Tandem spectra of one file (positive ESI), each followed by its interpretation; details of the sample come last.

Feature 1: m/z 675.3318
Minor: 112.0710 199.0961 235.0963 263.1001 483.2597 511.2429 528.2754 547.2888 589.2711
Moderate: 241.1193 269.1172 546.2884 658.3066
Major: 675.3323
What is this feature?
Ion C27H47N8O12+, likely [M+H]+ of C27H46N8O12; structure open. A better scan would help confirm this. Eluted at 1.3 min.
Candidates for C27H46N8O12 [M+H]+, with the chance of each: CC(C)CC(NC(=O)C(CCC(=O)O)NC(=O)C(N)CCCN=C(N)N)C(=O)NC(CCC(=O)O)C(=O)NC(CCC(=O)O)C(=O)O 12%; CCC(C)C(NC(=O)C(CCC(=O)O)NC(=O)C(N)CCCNC(=N)N)C(=O)NC(CCC(=O)O)C(=O)NC(CCC(=O)O)C(=O)O (in silico) 3%; something else 85%
Peak formulas, by exact mass: 675.3323: C27H47N8O12+ precursor; 658.3066: C27H44N7O12+ (NH3 lost); 546.2884: C22H40N7O9+; 511.2429: C24H31N8O5+; 269.1172: C17H17O3+; 235.0963: C13H15O4+; 199.0961: C10H15O4+

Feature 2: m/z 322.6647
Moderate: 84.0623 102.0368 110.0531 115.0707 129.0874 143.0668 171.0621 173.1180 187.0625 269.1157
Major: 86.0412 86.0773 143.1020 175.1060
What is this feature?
Unknown. Eluted at 1.5 min.

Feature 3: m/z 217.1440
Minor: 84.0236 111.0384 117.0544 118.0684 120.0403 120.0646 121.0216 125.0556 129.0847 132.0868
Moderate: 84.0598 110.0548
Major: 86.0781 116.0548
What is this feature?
Small ions: 117.0544 C5H9O3+. Eluted at 1.1 min.

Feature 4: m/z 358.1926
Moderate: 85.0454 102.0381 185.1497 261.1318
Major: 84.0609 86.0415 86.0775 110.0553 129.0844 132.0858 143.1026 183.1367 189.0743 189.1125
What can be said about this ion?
Unknown. Eluted at 1.3 min.

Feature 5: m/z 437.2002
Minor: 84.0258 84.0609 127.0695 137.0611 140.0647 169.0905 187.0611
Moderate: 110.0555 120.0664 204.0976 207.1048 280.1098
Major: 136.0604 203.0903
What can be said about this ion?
Ion formula probably C20H29N4O7+. A better scan would help confirm this. Eluted at 1.5 min.
Peak formulas, by exact mass: 280.1098: C18H16O3+•; 207.1048: C15H13N+•; 204.0976: C7H14N3O4+; 136.0604: C4H10NO4+; 120.0664: C4H10NO3+

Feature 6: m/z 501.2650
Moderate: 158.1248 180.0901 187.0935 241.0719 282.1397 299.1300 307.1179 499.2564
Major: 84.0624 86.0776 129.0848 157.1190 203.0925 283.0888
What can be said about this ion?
Ion formula probably C21H37N6O8+. A better scan would help confirm this. Eluted at 1.5 min.
Candidates for C21H36N6O8 [M+H]+, with the chance of each: CC(C)CC(NC(=O)C(C)N)C(=O)NC(CC(N)=O)C(=O)NC(CO)C(=O)N1CCCC1C(=O)O 10%; CCC(C)C(N)C(=O)NC(C)C(=O)NCC(=O)NCC(=O)N1CCCC1C(=O)NC(CO)C(=O)O 6%; something else 84%
Peak formulas, by exact mass: 307.1179: C16H19O6+; 299.1300: C7H19N6O7+; 283.0888: C7H15N4O8+; 282.1397: C8H20N5O6+; 180.0901: C9H12N2O2+•

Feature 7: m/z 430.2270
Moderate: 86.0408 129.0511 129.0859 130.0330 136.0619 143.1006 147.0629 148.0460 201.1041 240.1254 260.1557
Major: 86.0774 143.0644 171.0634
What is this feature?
No annotation. Eluted at 1.4 min.

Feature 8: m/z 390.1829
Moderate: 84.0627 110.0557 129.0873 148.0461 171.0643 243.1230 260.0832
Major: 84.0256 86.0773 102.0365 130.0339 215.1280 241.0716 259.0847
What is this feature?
Not annotated. Eluted at 1.2 min.

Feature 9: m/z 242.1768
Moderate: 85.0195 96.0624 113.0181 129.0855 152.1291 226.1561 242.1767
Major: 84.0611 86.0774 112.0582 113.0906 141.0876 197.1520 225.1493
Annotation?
Ion formula probably C13H24NO3+. Some main peaks are unassigned, so the spectrum may be mixed. Eluted at 1.4 min.

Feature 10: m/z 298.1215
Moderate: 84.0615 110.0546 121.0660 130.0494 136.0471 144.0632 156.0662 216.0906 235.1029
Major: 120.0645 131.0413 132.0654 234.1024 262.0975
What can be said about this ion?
Small ions: 156.0662 C7H10NO3+, 132.0654 C5H10NO3+, 130.0494 C5H8NO3+, 120.0645 C4H10NO3+. Eluted at 1.3 min.

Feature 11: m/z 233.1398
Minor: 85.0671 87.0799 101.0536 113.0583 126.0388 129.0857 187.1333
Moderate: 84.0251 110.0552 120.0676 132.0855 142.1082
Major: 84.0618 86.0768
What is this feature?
Ion formula probably C12H17N4O+. This ion alone may not settle the call. Some main peaks are unassigned, so the spectrum may be mixed. Eluted at 1.2 min.

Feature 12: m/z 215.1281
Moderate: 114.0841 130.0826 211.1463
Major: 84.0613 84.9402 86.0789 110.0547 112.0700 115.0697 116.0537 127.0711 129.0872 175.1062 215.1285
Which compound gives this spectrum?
Unknown. Eluted at 0.9 min.

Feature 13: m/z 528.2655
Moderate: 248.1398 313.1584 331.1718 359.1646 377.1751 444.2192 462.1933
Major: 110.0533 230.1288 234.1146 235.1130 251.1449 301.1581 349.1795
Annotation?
Ion C23H38N5O9+, likely [M+H]+ of C23H37N5O9; structure open. A better scan would help confirm this. Eluted at 1.2 min.
Candidates for C23H37N5O9 [M+H]+, with the chance of each: CC(C)CC(NCC(=O)C(O)C(O)C(O)CO)C(=O)NC(Cc1cnc[nH]1)C(=O)N1CCCC1C(=O)O (in silico) 12%; something else 88%
Peak formulas, by exact mass: 444.2192: C19H32N4O8+•; 377.1751: C22H23N3O3+•; 349.1795: C21H23N3O2+•; 331.1718: C11H27N2O9+; 248.1398: C13H18N3O2+; 235.1130: C17H15O+; 234.1146: C16H14N2+•; 230.1288: C13H16N3O+

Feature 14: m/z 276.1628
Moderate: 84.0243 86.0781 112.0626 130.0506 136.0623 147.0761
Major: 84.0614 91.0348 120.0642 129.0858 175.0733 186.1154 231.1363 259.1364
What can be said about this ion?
Mass differences fit NH3 to 259.1364. Small ions: 130.0506 C5H8NO3+. Eluted at 1.5 min.

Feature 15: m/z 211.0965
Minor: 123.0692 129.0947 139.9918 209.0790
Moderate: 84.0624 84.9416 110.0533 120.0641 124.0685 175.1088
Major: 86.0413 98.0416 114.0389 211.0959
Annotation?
Unassigned. Eluted at 1.2 min.

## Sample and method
Acquired on: maXis
Preparation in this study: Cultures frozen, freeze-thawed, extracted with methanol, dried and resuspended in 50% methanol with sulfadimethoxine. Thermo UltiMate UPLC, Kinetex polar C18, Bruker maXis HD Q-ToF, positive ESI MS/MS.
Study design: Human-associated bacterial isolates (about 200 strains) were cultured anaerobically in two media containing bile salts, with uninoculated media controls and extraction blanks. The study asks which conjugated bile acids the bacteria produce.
Run type: medium control
Medium: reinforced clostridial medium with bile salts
Extract: methanol
Time: 72 h anaerobic incubation
Method: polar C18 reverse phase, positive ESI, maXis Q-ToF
Strain: Gardnerella vaginalis JCP8481B
Study: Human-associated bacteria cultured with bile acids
